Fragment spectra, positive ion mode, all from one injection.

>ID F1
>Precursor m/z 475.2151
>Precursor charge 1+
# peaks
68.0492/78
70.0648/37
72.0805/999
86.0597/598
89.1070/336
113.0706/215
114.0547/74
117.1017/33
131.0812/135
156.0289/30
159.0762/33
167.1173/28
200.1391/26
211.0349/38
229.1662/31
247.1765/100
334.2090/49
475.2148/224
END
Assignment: Main product ions: 113.0706 C5H9N2O+, 89.1070 C4H13N2+, 86.0597 C4H8NO+, 72.0805 C4H10N+. Tentative composition C18H31N6O9+. Retention time: 1.1 min.

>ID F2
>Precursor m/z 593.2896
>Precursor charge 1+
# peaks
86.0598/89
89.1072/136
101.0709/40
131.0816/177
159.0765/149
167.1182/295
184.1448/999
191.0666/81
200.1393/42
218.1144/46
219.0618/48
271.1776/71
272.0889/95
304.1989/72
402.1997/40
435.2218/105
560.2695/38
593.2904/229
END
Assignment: Main product ions: 184.1448 C9H18N3O+, 167.1182 C9H15N2O+, 159.0765 C6H11N2O3+, 131.0816 C5H11N2O2+. Tentative composition C22H41N8O11+. Retention time: 1.1 min.

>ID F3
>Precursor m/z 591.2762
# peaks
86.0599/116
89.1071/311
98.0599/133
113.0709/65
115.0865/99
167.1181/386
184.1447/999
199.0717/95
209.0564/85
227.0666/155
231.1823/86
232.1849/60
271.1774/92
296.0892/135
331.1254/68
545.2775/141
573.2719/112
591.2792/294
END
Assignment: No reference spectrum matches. No confident formula. Small ions: 167.1181 C9H15N2O+, 115.0865 C5H11N2O+, 98.0599 C5H8NO+, 89.1071 C4H13N2+, 86.0599 C4H8NO+. Retention time: 1.1 min.

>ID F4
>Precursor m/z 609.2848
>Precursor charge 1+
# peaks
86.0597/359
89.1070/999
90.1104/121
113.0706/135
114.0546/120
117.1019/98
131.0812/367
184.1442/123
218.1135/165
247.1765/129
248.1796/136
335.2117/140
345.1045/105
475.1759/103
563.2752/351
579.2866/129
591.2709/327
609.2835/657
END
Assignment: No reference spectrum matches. Ranked ion formulas (unconfirmed): C32H39F2N6O2S+ (88% of fragment height). Small ions: 131.0812 C5H11N2O2+, 114.0546 C5H8NO2+, 113.0706 C5H9N2O+, 89.1070 C4H13N2+, 86.0597 C4H8NO+. Retention time: 1.1 min.

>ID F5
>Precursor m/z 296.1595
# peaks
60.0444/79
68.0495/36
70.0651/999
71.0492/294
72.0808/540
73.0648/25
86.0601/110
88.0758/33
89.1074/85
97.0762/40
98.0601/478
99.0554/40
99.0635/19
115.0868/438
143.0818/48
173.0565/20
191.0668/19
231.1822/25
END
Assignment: Tentative composition C12H23N3NaO4+. Another ion of the same compound would help confirm this. Retention time: 1.0 min.

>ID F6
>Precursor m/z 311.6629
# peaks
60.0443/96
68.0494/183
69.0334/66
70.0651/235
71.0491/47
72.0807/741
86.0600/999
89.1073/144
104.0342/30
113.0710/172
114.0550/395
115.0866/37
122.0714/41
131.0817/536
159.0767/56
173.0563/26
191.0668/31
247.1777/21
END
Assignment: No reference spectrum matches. No confident formula. Small ions: 89.1073 C4H13N2+, 86.0600 C4H8NO+, 72.0807 C4H10N+, 70.0651 C4H8N+, 68.0494 C4H6N+. Commonly read as 70.0651 (proline immonium), though other structures fit. Retention time: 1.1 min.

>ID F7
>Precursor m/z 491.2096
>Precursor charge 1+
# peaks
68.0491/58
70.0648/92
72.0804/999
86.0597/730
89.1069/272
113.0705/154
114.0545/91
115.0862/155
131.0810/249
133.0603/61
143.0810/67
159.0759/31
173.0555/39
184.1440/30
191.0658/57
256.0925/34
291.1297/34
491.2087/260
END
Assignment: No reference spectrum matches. No confident formula. Small ions: 131.0810 C5H11N2O2+, 115.0862 C5H11N2O+, 89.1069 C4H13N2+, 86.0597 C4H8NO+, 72.0804 C4H10N+. Retention time: 1.1 min.

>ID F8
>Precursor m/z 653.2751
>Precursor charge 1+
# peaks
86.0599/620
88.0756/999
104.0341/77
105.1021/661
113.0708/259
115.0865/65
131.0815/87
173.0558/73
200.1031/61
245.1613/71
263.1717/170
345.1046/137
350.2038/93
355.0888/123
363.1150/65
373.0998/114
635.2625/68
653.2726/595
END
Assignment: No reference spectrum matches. No confident formula. Small ions: 131.0815 C5H11N2O2+, 113.0708 C5H9N2O+, 105.1021 C4H13N2O+, 88.0756 C4H10NO+, 86.0599 C4H8NO+. Retention time: 1.1 min.

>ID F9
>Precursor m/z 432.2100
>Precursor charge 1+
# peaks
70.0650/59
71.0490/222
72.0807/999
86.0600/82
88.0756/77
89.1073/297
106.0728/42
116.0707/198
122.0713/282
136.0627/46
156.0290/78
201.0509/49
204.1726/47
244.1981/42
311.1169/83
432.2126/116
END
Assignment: Tentative composition C17H30N5O8+. Another ion of the same compound would help confirm this. Retention time: 1.0 min.

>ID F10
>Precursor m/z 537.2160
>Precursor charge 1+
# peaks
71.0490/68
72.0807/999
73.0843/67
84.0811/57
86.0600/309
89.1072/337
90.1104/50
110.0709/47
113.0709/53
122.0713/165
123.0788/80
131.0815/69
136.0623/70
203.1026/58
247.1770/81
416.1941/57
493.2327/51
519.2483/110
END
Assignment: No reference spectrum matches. No confident formula. Small ions: 136.0623 C5H6N5+, 122.0713 C6H8N3+, 89.1072 C4H13N2+, 86.0600 C4H8NO+, 72.0807 C4H10N+. Retention time: 1.1 min.

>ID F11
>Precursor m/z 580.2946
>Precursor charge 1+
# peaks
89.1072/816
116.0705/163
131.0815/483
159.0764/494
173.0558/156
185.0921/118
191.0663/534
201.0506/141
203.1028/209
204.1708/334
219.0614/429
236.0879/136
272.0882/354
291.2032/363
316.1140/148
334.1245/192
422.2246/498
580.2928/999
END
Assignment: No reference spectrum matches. No confident formula. Small ions: 173.0558 C6H9N2O4+, 159.0764 C6H11N2O3+, 131.0815 C5H11N2O2+, 116.0705 C5H10NO2+, 89.1072 C4H13N2+. Retention time: 1.0 min.

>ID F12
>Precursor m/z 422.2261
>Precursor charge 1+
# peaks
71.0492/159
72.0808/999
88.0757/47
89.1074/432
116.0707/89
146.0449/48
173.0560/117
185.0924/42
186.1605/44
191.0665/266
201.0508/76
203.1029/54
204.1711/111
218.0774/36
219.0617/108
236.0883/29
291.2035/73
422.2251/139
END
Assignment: Assigned ions: 191.0665 C6H11N2O5+, 89.1074 C4H13N2+, 72.0808 C4H10N+, 71.0492 C4H7O+. C16H32N5O8+; most likely C16H31N5O8 as [M+H]+. No structure assigned. Retention time: 1.0 min.

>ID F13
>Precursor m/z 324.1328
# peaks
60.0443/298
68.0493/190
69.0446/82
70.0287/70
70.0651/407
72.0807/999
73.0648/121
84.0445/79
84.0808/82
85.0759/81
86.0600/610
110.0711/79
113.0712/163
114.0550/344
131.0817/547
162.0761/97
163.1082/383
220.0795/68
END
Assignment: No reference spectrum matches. Ranked ion formulas (unconfirmed): C11H23N3O6P+ (97% of fragment height). Small ions: 163.1082 C6H15N2O3+, 131.0817 C5H11N2O2+, 86.0600 C4H8NO+, 72.0807 C4H10N+, 70.0651 C4H8N+. Commonly read as 70.0651 (proline immonium), though other structures fit. Retention time: 1.0 min.

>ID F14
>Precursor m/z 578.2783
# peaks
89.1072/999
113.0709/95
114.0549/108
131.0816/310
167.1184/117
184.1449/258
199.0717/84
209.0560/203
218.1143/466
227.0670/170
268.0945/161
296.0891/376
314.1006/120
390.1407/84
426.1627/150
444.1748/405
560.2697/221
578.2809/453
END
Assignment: Tentative composition C22H40N7O11+. Another ion of the same compound would help confirm this. Retention time: 1.0 min.

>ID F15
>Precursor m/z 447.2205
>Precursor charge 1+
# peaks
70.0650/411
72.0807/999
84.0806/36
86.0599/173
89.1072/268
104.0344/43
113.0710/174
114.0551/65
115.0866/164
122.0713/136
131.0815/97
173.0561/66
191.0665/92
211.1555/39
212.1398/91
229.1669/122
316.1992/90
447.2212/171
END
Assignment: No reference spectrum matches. Ranked ion formulas (unconfirmed): C17H31N6O8+ (100% of fragment height). Small ions: 113.0710 C5H9N2O+, 89.1072 C4H13N2+, 86.0599 C4H8NO+, 72.0807 C4H10N+, 70.0650 C4H8N+. Commonly read as 70.0650 (proline immonium), though other structures fit. Retention time: 1.0 min.

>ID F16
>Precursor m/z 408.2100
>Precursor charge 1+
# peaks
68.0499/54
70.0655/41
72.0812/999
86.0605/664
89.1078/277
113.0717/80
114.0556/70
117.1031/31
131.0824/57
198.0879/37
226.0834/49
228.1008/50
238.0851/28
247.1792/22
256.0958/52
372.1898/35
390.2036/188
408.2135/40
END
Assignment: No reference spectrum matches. No confident formula. Small ions: 89.1078 C4H13N2+, 86.0605 C4H8NO+, 72.0812 C4H10N+, 68.0499 C4H6N+. Retention time: 1.0 min.

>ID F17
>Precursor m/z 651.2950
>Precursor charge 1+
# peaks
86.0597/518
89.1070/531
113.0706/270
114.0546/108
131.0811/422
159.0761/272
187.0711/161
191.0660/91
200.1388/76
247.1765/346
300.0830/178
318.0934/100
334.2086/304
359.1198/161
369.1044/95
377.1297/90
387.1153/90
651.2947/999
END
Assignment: [M+H]+ of C24H42N8O13; a weak lead is Malleobactin E, NCCCCNC(=O)C(CCCN(O)C=O)NC(=O)C(CO)NC(=O)C(NC(=O)C(CCCN(O)C=O)NC=O)C(O)C(=O)O or something close to it. Retention time: 1.1 min.

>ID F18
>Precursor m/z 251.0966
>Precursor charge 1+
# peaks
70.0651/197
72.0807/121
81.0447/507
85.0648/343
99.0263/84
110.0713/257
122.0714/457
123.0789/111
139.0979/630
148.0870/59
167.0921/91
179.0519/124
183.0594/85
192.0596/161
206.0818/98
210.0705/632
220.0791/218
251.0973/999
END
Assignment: Main product ions: 210.0705 C9H12N3OS+, 139.0979 C6H11N4+, 122.0714 C6H8N3+, 110.0713 C5H8N3+, 85.0648 C5H9O+, 81.0447 C4H5N2+. Tentative composition C11H15N4OS+. Retention time: 1.1 min.

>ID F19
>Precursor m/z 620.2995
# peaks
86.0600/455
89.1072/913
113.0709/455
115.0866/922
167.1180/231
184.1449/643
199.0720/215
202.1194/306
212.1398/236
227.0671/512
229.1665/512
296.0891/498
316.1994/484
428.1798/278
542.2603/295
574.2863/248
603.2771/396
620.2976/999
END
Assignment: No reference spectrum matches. No confident formula. Small ions: 167.1180 C9H15N2O+, 115.0866 C5H11N2O+, 113.0709 C5H9N2O+, 89.1072 C4H13N2+, 86.0600 C4H8NO+. Retention time: 1.1 min.

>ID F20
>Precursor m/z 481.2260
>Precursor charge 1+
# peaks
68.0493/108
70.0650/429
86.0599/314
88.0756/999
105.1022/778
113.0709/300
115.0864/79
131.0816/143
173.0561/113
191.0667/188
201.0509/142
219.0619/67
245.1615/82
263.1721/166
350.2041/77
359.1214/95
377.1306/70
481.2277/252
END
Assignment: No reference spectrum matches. Ranked ion formulas (unconfirmed): C17H33N6O10+ (100% of fragment height). Small ions: 113.0709 C5H9N2O+, 105.1022 C4H13N2O+, 88.0756 C4H10NO+, 86.0599 C4H8NO+, 70.0650 C4H8N+. Commonly read as 70.0650 (proline immonium), though other structures fit. Retention time: 1.0 min.

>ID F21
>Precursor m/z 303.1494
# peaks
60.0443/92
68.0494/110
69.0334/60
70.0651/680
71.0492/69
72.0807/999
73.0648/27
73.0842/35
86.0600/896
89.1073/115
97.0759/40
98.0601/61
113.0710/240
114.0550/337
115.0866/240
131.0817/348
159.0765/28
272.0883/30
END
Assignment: Main product ions: 86.0600 C4H8NO+, 72.0807 C4H10N+, 70.0651 C4H8N+. Tentative composition C12H23N4O3S+. Retention time: 1.0 min.

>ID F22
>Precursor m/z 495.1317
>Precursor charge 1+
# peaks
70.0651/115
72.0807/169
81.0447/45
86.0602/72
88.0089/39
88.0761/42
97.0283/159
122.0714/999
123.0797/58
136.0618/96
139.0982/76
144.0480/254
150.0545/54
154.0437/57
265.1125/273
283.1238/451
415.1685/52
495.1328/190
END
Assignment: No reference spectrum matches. Ranked ion formulas (unconfirmed): C22H24N4NaO6S+ (89% of fragment height). Small ions: 136.0618 C5H6N5+, 122.0714 C6H8N3+, 97.0283 C5H5O2+, 72.0807 C4H10N+, 70.0651 C4H8N+. Retention time: 1.2 min.

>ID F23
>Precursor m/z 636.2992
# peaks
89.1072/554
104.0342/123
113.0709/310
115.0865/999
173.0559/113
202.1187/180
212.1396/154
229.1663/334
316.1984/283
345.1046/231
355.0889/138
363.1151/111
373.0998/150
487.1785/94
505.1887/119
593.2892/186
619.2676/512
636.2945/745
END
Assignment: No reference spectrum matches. No confident formula. Small ions: 173.0559 C6H9N2O4+, 115.0865 C5H11N2O+, 113.0709 C5H9N2O+, 104.0342 C3H6NO3+, 89.1072 C4H13N2+. Retention time: 1.1 min.

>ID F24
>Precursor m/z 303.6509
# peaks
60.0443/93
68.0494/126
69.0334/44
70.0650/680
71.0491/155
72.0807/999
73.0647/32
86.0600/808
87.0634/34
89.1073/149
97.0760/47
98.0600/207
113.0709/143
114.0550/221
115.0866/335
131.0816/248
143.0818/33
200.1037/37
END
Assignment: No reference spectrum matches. No confident formula. Small ions: 98.0600 C5H8NO+, 86.0600 C4H8NO+, 72.0807 C4H10N+, 71.0491 C4H7O+, 70.0650 C4H8N+. Commonly read as 70.0650 (proline immonium), though other structures fit. Retention time: 1.0 min.

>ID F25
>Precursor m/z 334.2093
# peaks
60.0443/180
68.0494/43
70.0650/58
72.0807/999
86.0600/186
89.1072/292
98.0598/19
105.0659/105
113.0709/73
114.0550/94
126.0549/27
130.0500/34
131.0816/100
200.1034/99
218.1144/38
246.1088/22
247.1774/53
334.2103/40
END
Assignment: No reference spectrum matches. No confident formula. Small ions: 105.0659 C3H9N2O2+, 89.1072 C4H13N2+, 86.0600 C4H8NO+, 72.0807 C4H10N+, 60.0443 C2H6NO+. Retention time: 1.0 min.

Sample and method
Sample origin: Burkholderia
Acquired on: Orbitrap ID-X
Extract: XAD resin
Method: Orbitrap ID-X LC-MS/MS
Study: Non-targeted LC-MS/MS of culture extract of heterologous lasso peptide production strains
